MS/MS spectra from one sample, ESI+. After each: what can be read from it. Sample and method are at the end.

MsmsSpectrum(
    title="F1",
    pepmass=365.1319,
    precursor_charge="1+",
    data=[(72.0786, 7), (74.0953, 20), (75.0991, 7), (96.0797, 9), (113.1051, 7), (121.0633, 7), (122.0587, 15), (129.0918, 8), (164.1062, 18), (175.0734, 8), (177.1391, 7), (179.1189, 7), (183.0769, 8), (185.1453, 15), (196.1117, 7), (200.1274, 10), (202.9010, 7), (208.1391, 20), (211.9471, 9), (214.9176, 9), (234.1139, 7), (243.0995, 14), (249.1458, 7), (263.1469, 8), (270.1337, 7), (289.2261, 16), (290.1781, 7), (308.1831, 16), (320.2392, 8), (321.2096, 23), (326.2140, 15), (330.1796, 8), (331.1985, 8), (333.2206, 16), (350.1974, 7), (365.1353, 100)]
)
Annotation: Small ions: 129.0918 C7H13O2+. RT 556 s.

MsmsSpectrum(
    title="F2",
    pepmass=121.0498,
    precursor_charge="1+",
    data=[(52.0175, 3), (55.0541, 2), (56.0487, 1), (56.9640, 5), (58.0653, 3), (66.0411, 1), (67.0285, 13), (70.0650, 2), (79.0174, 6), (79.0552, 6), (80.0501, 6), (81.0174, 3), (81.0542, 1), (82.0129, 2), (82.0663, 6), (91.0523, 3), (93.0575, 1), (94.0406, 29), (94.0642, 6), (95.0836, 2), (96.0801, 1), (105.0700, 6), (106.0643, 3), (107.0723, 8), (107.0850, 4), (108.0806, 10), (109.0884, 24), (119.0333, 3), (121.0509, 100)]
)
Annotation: Precursor loses HCN to 94.0406. C5H5N4+; most likely C5H4N4 as [M+H]+. No structure assigned. RT 558 s.

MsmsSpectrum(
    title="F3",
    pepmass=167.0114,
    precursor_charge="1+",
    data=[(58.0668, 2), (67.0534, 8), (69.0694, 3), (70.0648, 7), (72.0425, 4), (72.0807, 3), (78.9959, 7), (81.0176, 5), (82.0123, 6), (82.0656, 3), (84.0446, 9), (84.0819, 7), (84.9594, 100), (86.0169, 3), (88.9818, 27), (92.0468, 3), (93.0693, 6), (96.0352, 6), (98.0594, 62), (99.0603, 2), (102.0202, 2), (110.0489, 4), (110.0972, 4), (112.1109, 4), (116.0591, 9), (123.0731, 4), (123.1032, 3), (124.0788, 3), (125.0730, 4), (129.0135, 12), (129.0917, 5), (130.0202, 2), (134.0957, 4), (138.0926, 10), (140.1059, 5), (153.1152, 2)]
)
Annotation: Reads as inorganic or metal-containing ion. This scan alone may not settle the call. (p = 0.78). RT 561 s.

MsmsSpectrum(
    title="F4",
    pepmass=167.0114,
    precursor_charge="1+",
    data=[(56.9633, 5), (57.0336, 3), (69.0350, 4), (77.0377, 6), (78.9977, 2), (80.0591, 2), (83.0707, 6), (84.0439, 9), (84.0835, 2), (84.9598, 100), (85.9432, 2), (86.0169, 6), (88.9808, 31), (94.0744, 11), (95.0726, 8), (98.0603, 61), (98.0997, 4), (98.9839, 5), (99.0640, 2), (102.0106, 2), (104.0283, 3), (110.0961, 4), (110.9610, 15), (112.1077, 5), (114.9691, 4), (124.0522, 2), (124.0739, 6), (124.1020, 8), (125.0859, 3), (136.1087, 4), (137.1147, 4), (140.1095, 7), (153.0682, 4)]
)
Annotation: Reads as inorganic or metal-containing ion. This scan alone may not settle the call. (p = 0.78). RT 563 s.

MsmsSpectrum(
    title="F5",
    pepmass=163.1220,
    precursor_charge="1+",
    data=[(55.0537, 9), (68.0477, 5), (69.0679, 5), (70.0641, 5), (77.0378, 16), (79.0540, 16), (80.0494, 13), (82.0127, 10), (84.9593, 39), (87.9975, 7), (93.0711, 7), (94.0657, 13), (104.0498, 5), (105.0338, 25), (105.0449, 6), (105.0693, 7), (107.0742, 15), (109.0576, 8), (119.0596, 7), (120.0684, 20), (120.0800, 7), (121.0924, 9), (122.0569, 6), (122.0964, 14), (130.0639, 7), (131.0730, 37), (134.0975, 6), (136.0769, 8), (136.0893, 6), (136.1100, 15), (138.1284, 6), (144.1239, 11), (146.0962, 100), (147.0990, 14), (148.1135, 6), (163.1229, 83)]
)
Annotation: Precursor loses NH3 to 146.0962. C10H15N2+; most likely C10H14N2 as [M+H]+. No structure assigned. (p = 0.82). RT 566 s.

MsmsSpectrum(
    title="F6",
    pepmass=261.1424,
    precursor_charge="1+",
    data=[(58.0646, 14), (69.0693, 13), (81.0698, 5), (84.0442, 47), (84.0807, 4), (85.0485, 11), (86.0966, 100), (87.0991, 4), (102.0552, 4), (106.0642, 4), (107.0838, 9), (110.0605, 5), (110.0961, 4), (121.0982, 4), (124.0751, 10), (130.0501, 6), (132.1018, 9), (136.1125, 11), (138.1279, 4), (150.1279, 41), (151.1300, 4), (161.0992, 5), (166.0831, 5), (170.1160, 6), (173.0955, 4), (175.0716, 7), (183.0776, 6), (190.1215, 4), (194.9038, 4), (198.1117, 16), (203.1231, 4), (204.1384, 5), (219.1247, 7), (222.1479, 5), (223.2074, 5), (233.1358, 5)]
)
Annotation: Precursor loses C8H13NO5 to 58.0646. [M+H]+ of C11H20N2O5; a weak lead is gamma-Glutamylleucine, CC(C)CC(NC(=O)CCC(N)C(=O)O)C(=O)O or something close to it. Likely class: Carboxylic acids and derivatives. (p = 0.54). RT 566 s.
Candidates for C11H20N2O5 [M+H]+, with the chance of each: gamma-Glu-Ile, CCC(C)C(NC(=O)CCC(N)C(=O)O)C(=O)O 0.08; gamma-Glutamylleucine, CC(C)CC(NC(=O)CCC(N)C(=O)O)C(=O)O 0.07; other 0.85

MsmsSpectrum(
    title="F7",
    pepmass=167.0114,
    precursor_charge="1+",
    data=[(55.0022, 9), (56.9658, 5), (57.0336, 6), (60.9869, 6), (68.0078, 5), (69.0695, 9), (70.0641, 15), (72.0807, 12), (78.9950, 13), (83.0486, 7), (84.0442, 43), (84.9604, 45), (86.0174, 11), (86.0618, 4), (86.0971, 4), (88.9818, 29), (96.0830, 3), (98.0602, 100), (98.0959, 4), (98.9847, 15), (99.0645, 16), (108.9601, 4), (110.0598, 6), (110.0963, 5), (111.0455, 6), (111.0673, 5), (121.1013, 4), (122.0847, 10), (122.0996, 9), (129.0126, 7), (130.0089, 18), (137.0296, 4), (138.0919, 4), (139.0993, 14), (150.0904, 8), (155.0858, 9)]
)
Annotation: Reads as inorganic or metal-containing ion. This scan alone may not settle the call. (p = 0.78). RT 566 s.

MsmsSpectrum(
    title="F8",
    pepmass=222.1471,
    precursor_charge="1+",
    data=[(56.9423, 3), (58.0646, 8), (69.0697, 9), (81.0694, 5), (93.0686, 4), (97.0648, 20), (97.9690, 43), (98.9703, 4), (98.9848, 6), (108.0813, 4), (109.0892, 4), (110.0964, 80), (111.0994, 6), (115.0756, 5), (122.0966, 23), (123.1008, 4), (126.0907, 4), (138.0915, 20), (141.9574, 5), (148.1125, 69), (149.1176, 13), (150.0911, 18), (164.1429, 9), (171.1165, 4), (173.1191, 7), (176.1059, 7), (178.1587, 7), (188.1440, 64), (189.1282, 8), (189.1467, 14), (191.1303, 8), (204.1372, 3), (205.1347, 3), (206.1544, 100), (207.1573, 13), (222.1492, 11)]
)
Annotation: The ion is C13H20NO2+. RT 566 s.

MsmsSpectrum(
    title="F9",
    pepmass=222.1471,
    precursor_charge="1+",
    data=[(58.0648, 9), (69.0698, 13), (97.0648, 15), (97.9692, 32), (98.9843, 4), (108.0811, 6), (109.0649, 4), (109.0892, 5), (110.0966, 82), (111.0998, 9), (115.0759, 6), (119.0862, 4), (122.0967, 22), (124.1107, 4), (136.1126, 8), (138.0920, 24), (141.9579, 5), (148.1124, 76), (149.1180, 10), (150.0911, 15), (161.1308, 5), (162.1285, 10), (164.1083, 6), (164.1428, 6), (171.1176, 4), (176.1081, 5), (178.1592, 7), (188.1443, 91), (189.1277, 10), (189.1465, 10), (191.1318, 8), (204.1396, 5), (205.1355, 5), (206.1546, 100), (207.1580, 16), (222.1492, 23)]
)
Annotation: The ion is C13H20NO2+. RT 568 s.

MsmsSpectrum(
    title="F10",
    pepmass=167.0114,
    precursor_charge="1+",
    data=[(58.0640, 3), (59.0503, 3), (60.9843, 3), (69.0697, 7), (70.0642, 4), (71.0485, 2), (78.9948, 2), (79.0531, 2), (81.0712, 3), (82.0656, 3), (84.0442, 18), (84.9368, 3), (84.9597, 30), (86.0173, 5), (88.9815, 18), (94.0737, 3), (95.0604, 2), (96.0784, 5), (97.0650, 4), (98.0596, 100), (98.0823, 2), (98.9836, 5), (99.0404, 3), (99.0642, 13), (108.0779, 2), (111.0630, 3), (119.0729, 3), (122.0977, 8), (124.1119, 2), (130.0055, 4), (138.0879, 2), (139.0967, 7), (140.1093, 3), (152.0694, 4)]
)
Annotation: Reads as inorganic or metal-containing ion. This scan alone may not settle the call. (p = 0.78). RT 569 s.

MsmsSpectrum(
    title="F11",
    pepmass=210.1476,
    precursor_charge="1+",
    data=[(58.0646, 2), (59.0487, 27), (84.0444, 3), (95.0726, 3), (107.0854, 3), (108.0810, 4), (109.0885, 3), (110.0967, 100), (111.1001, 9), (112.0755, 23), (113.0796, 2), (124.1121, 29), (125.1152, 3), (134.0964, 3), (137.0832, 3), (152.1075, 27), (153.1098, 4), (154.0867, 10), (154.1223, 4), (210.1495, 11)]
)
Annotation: Precursor loses C4H8 to 154.0867. Ion formula probably C12H20NO2+. This spectrum alone may not be enough to confirm it. (p = 0.74). RT 570 s.

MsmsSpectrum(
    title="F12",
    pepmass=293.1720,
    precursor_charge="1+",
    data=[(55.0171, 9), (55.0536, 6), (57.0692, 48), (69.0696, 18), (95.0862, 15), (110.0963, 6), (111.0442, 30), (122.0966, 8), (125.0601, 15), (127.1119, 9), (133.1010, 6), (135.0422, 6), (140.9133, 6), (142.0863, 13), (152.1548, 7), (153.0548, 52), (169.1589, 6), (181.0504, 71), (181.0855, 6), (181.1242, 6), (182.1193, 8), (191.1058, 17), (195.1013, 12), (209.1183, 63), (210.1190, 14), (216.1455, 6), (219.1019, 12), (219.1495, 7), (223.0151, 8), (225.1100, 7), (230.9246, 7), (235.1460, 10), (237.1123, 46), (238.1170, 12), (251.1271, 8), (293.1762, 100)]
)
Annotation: Precursor loses C3H6 to 251.1271, C4H8 to 237.1123. Ion formula probably C17H25O4+. This scan alone may not settle the call. (p = 0.80). RT 579 s.

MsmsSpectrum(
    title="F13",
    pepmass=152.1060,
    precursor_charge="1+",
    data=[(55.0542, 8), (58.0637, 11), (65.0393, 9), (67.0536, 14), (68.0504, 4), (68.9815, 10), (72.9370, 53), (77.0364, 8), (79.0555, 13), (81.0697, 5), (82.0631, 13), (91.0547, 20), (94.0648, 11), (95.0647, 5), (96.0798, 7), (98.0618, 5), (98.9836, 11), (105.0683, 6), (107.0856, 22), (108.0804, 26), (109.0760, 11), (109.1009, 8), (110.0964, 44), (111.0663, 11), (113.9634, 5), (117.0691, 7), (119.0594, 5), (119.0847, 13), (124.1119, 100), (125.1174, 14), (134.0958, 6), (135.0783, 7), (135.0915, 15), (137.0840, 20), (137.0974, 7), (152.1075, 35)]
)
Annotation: Precursor loses CO to 124.1119, C2H2O to 110.0964, CH3NO to 107.0856. C9H14NO+; most likely C9H13NO as [M+H]+. No structure assigned. (p = 0.86). RT 579 s.

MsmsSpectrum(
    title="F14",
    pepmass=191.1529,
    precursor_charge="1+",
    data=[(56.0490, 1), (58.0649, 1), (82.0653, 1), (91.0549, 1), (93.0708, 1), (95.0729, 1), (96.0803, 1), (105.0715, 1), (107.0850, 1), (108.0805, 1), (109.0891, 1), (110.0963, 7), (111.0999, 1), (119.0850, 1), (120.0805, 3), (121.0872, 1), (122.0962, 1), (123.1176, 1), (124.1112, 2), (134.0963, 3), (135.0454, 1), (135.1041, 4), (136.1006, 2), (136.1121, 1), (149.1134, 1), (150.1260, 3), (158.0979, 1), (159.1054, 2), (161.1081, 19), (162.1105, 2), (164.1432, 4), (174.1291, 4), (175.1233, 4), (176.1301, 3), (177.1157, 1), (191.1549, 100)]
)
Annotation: Precursor loses NH3 to 174.1291, HCN to 164.1432. C12H19N2+; most likely C12H18N2 as [M+H]+. No structure assigned. (p = 0.83). RT 581 s.

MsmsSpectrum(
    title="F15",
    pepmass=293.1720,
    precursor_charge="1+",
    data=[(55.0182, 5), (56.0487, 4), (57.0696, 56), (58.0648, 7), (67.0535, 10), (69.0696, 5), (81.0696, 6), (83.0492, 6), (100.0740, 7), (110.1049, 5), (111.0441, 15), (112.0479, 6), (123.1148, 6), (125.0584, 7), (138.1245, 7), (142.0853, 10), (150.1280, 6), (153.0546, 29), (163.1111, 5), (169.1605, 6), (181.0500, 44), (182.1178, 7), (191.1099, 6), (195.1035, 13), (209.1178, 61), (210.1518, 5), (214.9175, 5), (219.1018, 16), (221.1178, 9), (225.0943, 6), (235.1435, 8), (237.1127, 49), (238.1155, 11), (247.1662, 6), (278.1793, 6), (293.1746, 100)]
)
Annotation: Precursor loses C4H8 to 237.1127. Small ions: 111.0441 C6H7O2+, 67.0535 C5H7+, 57.0696 C4H9+. RT 581 s.

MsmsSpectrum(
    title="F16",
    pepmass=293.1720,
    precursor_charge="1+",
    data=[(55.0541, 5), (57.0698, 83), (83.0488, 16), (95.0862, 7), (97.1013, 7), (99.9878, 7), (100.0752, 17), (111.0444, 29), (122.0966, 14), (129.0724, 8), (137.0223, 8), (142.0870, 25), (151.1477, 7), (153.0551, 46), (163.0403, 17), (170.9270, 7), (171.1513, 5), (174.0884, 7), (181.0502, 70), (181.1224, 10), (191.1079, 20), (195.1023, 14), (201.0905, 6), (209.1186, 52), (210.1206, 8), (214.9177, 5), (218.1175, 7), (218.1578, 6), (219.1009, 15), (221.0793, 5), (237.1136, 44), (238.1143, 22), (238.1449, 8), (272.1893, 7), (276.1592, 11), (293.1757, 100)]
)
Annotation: Small ions: 142.0870 C7H12NO2+, 111.0444 C6H7O2+, 57.0698 C4H9+. RT 584 s.

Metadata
Source: Streptomyces sp.
Strain: CBMAI 2043
Material: mycelium
Title: Endophytic Streptomyces sp. CBMAI 2043
Keywords: Streptomyces, endophytic, Citrus
Repository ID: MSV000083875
